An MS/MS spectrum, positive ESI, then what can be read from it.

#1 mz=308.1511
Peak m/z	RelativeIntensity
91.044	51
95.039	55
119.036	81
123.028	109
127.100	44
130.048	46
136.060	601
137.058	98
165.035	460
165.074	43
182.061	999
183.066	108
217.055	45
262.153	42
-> Candidate ion formulas, none certain: C13H26NO5S+ (72% of fragment height). Elutes at 3.2 min.

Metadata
Species: Enterococcus faecalis
Instrument: maXis 4G
Study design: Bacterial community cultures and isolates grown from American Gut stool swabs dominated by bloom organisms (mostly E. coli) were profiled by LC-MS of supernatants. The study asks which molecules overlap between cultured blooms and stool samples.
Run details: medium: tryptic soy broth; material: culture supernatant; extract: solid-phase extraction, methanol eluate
Study: AMG Bloom Attack
Tags: bacteria, cultures, bloom
Repository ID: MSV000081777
